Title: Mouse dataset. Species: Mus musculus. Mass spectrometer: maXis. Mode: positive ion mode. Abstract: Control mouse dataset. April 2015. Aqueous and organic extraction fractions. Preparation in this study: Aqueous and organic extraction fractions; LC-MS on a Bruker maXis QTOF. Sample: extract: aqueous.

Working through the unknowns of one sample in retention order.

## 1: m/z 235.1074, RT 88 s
223.0897/0.076, 222.0712/0.073, 220.1033/0.071, 198.0699/0.078, 182.0876/0.078, 175.1220/0.093, 164.1229/0.079, 157.0916/0.073, 144.0816/0.071 C10H10N+, 137.0278/0.072, 136.0824/0.114, 133.0637/0.231 C9H9O+, 121.0812/0.129, 120.0805/1.000 C8H10N+, 112.0254/0.074, 110.9963/0.073, 110.0714/0.110, 104.0566/0.081, 103.0559/0.383, 99.0902/0.071, 95.0589/0.071, 95.0297/0.081
What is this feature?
Ion C12H15N2O3+, likely [M+H]+ of C12H14N2O3; structure open. Likely class: Carboxylic acids and derivatives. Confidence 0.85.

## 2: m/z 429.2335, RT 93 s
367.2233/0.055, 330.1672/0.077, 295.1271/0.068 C14H19N2O5+, 229.1538/0.107 C11H21N2O3+, 225.1220/0.057 C11H17N2O3+, 217.1180/0.058 C9H17N2O4+, 216.1401/0.124, 215.1383/1.000 C10H19N2O3+, 215.0997/0.061 C4H15N4O6+, 213.1590/0.083 C11H21N2O2+, 213.0865/0.064 C9H13N2O4+, 201.1203/0.074, 201.0859/0.142 C8H13N2O4+, 187.1428/0.062 C9H19N2O2+, 187.1073/0.124 C8H15N2O3+, 185.1655/0.107 C10H21N2O+, 185.0935/0.095, 169.1330/0.070 C9H17N2O+, 169.0970/0.056 C8H13N2O2+, 136.0748/0.055 C8H10NO+, 130.0910/0.063, 110.0731/0.056
What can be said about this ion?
Ion formula probably C19H33N4O7+. Confidence 0.52.

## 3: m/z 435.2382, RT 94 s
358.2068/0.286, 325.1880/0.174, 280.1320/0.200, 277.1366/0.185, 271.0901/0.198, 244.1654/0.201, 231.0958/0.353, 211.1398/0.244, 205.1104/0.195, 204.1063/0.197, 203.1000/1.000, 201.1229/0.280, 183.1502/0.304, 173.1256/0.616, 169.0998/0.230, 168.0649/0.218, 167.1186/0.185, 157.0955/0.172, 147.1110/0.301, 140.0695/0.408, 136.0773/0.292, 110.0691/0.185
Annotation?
By mass alone: 167.1186 C9H15N2O+.

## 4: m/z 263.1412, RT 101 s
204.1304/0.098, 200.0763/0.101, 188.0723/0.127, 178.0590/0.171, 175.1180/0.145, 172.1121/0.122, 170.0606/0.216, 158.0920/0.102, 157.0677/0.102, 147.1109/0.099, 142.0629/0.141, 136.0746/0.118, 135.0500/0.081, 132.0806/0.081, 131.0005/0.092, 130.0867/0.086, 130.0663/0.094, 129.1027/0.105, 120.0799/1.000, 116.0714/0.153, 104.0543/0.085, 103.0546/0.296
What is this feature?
By mass alone: 130.0867 C6H12NO2+, 129.1027 C6H13N2O+, 116.0714 C5H10NO2+, 103.0546 C8H7+.

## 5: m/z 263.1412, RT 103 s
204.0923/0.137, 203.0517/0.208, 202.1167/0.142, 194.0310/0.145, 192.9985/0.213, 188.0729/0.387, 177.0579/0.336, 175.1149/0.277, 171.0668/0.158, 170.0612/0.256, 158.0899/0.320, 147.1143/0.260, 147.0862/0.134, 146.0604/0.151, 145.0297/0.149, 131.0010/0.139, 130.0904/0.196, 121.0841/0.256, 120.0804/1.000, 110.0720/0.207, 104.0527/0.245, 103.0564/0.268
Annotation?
Not annotated.

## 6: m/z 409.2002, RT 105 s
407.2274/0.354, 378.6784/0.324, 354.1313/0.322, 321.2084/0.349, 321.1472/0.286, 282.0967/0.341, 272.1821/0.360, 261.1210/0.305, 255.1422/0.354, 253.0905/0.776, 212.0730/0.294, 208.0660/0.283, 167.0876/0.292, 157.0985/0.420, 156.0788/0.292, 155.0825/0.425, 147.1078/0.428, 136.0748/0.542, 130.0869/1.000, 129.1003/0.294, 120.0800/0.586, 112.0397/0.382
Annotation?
By mass alone: 130.0869 C6H12NO2+, 112.0397 C5H6NO2+.

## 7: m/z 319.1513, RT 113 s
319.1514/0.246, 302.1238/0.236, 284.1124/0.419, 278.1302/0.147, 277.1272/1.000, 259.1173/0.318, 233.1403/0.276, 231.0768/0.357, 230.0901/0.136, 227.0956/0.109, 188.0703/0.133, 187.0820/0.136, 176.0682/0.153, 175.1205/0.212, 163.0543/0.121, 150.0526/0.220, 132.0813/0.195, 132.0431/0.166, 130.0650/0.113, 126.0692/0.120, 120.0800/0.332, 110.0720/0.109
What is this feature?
Losses from the precursor: NH3 to 302.1238. By mass alone: 132.0813 C9H10N+, 130.0650 C9H8N+.

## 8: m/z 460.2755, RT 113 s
375.0950/0.154, 243.1538/0.153, 242.1488/0.579 C11H20N3O3+, 229.1558/0.232 C11H21N2O3+, 224.1392/0.289 C11H18N3O2+, 215.1538/0.155 C14H19N2+, 214.1550/1.000 C10H20N3O2+, 203.1034/0.240 C8H15N2O4+, 201.1230/0.247 C9H17N2O3+, 199.1791/0.173, 198.1314/0.214, 198.0854/0.178, 197.1279/0.874 C10H17N2O2+, 196.1432/0.549 C10H18N3O+, 181.0645/0.165 C13H9O+, 173.1242/0.177, 169.1322/0.338, 157.0929/0.162, 129.1013/0.176 C6H13N2O+, 129.0660/0.603 C5H9N2O2+, 110.0700/0.247 C5H8N3+, 102.0556/0.166 C4H8NO2+
Which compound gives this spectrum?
Ion C20H38N5O7+, likely [M+H]+ of C20H37N5O7; structure open. A better scan would help confirm this. Confidence 0.92.

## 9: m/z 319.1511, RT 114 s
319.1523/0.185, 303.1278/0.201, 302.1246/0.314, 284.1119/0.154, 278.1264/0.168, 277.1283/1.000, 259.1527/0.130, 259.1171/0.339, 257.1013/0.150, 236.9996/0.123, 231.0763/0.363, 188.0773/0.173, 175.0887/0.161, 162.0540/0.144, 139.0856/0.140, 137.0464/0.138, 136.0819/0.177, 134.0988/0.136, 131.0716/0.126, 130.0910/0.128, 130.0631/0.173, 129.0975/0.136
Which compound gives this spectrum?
Losses from the precursor: NH3 to 302.1246.

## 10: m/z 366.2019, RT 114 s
305.0762/0.070, 298.1428/0.065, 267.1184/0.067, 235.1064/0.062 C12H15N2O3+, 221.0982/0.060, 220.1499/0.077, 219.1456/0.239, 201.1247/0.098 C9H17N2O3+, 197.1396/0.057, 190.0520/0.059, 179.0683/0.066, 172.0927/0.067, 170.0577/0.066, 162.0576/0.071, 147.1142/0.068, 143.1181/0.069 C7H15N2O+, 141.1007/0.080, 136.0762/0.105 C8H10NO+, 129.1035/0.092, 121.0836/0.177, 120.0806/1.000 C8H10N+, 103.0552/0.069 C8H7+
Which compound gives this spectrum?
Ion formula probably C18H28N3O5+. Confidence 0.66.
Chance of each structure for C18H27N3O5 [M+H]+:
  Phe-Val-Thr, CC(C)C(NC(=O)C(N)Cc1ccccc1)C(=O)NC(C(=O)O)C(C)O: 23%
  Phe-Thr-Val, CC(C)C(NC(=O)C(NC(=O)C(N)Cc1ccccc1)C(C)O)C(=O)O: 8%
  Phe-Ser-Ile, CCC(C)C(NC(=O)C(CO)NC(=O)C(N)Cc1ccccc1)C(=O)O: 3%
  not listed: 66%

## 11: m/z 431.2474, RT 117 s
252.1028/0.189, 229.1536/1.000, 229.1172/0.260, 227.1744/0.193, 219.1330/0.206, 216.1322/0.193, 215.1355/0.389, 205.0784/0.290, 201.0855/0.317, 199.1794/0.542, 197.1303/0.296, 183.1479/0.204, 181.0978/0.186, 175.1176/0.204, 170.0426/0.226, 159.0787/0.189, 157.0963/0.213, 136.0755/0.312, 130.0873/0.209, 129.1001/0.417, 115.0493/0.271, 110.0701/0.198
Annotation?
By mass alone: 130.0873 C6H12NO2+, 115.0493 C4H7N2O2+.

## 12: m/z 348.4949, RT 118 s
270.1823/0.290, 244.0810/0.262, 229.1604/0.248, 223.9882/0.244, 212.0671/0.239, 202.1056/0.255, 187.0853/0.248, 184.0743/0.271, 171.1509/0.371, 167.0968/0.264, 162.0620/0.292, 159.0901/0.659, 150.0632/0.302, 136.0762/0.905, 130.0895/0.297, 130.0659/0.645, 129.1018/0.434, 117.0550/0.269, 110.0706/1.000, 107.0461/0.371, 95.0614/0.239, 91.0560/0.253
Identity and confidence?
By mass alone: 136.0762 C8H10NO+, 130.0659 C9H8N+, 117.0550 C5H9O3+, 110.0706 C5H8N3+, 95.0614 C5H7N2+.

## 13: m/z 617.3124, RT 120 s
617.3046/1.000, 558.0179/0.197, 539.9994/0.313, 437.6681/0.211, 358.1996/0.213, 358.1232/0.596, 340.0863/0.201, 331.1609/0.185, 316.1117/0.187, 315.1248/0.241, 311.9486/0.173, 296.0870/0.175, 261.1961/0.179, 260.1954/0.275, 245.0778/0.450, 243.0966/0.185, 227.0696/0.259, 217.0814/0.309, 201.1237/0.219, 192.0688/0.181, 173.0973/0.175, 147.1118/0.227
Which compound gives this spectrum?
By mass alone: 147.1118 C6H15N2O2+.

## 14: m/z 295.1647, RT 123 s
279.1361/0.066, 269.0899/0.069, 249.1633/0.054, 231.1136/0.060 C13H15N2O2+, 201.1218/0.064 C9H17N2O3+, 192.1350/0.059, 186.0896/0.062, 177.1031/0.095 C10H13N2O+, 173.1237/0.060, 162.0743/0.065, 157.1046/0.072, 155.0824/0.053 C7H11N2O2+, 147.1111/0.067, 136.0753/1.000 C8H10NO+, 130.0906/0.053, 130.0629/0.060, 121.0829/0.108, 120.0811/0.541 C8H10N+, 119.0478/0.159, 110.0682/0.057, 103.0524/0.066, 91.0553/0.081 C7H7+
Best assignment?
Likely H-Tyr-Leu-OH, CC(C)CC(NC(=O)C(N)Cc1ccc(O)cc1)C(=O)O or a close isomer (C15H22N2O4, [M+H]+). Likely class: Carboxylic acids and derivatives. Confidence 0.78.
Chance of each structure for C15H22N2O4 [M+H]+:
  H-Tyr-Leu-OH, CC(C)CC(NC(=O)C(N)Cc1ccc(O)cc1)C(=O)O: 10%
  H-Tyr-Ile-OH, CCC(C)C(NC(=O)C(N)Cc1ccc(O)cc1)C(=O)O: 10%
  H-Leu-Tyr-OH, CC(C)CC(N)C(=O)NC(Cc1ccc(O)cc1)C(=O)O: 5%
  not listed: 75%

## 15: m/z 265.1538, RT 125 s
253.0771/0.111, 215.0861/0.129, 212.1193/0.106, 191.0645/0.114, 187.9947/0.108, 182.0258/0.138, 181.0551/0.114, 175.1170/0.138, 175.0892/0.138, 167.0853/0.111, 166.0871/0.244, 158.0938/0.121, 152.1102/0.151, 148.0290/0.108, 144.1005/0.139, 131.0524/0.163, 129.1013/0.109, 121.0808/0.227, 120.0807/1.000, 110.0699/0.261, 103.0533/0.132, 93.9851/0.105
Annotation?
Ion C14H21N2O3+, likely [M+H]+ of C14H20N2O3; structure open.

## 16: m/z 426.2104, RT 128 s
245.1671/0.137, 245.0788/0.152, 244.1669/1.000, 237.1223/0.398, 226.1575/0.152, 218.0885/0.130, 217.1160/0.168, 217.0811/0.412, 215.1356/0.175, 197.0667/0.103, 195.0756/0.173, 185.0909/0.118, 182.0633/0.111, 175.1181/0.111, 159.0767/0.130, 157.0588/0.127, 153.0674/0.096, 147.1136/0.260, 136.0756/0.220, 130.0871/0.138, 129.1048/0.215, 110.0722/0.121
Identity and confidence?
By mass alone: 130.0871 C6H12NO2+.

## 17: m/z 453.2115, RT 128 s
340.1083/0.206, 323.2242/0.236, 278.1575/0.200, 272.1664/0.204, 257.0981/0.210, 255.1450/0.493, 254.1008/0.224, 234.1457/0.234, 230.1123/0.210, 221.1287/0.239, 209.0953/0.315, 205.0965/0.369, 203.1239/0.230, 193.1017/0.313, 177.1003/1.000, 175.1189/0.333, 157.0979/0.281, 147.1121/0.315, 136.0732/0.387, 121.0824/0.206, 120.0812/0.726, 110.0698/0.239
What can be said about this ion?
By mass alone: 147.1121 C6H15N2O2+, 120.0812 C8H10N+.

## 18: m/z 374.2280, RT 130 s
296.1119/0.208, 261.1452/0.289 C11H21N2O5+, 244.1633/0.193, 227.1711/0.322, 223.0197/0.308, 209.0899/0.206, 201.1194/0.204, 199.1813/1.000 C11H23N2O+, 187.1012/0.197, 175.1224/0.247 C11H15N2+, 173.1261/0.379, 159.1144/0.348, 159.0923/0.221 C10H11N2+, 148.0574/0.256, 147.1134/0.212 C6H15N2O2+, 136.0739/0.429, 129.1032/0.377 C6H13N2O+, 120.0811/0.401 C8H10N+, 119.0503/0.326, 115.0847/0.230, 110.0714/0.416 C5H8N3+, 103.0564/0.206
Which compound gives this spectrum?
Ion C17H32N3O6+, likely [M+H]+ of C17H31N3O6; structure open. A better scan would help confirm this. Confidence 0.85.
Chance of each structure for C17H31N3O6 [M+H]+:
  Leu-Leu-Glu, CC(C)CC(N)C(=O)NC(CC(C)C)C(=O)NC(CCC(=O)O)C(=O)O: 8%
  Ile-Leu-Glu, CCC(C)C(N)C(=O)NC(CC(C)C)C(=O)NC(CCC(=O)O)C(=O)O: 5%
  Leu-Ile-Glu, CCC(C)C(NC(=O)C(N)CC(C)C)C(=O)NC(CCC(=O)O)C(=O)O: 3%
  Ile-Ile-Glu, CCC(C)C(N)C(=O)NC(C(=O)NC(CCC(=O)O)C(=O)O)C(C)CC: 3%
  not listed: 81%

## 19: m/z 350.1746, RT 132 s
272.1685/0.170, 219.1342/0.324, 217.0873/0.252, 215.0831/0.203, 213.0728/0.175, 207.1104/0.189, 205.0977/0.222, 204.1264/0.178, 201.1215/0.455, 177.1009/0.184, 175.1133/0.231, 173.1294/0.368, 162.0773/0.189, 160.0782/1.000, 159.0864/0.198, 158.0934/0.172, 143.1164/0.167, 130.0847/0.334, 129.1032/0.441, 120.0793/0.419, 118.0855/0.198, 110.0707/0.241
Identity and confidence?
By mass alone: 129.1032 C6H13N2O+, 118.0855 C5H12NO2+.

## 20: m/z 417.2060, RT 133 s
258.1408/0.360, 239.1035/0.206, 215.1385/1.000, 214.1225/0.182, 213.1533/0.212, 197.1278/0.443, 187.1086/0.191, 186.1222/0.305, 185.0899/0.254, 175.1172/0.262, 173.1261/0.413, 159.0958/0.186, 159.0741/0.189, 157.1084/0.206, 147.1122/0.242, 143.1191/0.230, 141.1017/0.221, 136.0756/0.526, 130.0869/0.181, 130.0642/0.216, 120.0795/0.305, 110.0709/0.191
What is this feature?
By mass alone: 147.1122 C6H15N2O2+, 130.0869 C6H12NO2+.

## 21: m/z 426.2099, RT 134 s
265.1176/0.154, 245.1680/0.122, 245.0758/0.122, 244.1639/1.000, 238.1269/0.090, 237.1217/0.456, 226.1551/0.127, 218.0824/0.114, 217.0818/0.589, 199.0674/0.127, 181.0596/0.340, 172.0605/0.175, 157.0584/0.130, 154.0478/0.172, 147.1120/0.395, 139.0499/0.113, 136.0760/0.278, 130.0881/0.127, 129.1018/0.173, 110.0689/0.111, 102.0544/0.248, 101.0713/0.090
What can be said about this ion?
By mass alone: 147.1120 C6H15N2O2+, 102.0544 C4H8NO2+, 101.0713 C4H9N2O+.

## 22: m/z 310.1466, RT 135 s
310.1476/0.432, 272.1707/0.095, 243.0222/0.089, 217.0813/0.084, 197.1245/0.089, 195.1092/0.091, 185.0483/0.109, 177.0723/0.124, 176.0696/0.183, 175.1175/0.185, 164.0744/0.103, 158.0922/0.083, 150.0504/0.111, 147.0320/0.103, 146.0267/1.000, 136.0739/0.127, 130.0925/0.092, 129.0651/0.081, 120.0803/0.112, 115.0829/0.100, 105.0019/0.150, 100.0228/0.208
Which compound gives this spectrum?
By mass alone: 120.0803 C8H10N+.
